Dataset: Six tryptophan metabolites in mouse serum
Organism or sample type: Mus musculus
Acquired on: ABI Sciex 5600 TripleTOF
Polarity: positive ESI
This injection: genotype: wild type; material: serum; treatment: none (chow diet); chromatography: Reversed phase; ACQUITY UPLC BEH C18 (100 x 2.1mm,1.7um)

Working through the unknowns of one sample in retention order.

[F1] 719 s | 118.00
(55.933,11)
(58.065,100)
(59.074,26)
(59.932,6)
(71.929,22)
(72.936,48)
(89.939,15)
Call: Reads as inorganic or metal-containing ion.

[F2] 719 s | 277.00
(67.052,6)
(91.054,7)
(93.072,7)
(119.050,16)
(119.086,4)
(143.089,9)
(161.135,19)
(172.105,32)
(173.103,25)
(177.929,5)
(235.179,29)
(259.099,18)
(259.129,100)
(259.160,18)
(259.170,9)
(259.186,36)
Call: Small ions: 91.054 C7H7+. No formula scored well. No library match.

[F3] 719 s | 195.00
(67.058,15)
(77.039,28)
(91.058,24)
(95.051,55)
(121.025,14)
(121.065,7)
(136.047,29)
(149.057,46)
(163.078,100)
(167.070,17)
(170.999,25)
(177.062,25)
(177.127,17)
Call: No formula scored well. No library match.

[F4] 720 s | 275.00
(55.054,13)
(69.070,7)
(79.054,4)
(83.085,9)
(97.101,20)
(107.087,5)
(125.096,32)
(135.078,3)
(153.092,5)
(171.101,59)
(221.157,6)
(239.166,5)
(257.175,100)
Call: Small ions: 69.070 C5H9+. No formula scored well. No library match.

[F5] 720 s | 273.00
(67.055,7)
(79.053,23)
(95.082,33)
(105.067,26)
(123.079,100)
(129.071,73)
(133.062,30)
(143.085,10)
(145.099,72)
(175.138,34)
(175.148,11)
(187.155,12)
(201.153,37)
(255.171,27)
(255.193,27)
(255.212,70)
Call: Reads as inorganic or metal-containing ion. A better scan would help confirm this.

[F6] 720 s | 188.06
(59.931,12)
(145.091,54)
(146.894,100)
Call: Reads as inorganic or metal-containing ion. A better scan would help confirm this.

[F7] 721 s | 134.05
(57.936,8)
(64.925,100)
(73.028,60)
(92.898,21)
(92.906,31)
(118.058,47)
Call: Reads as inorganic or metal-containing ion. A better scan would help confirm this.

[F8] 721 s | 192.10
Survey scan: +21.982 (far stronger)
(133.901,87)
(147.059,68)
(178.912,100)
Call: Reads as inorganic or metal-containing ion. A better scan would help confirm this.
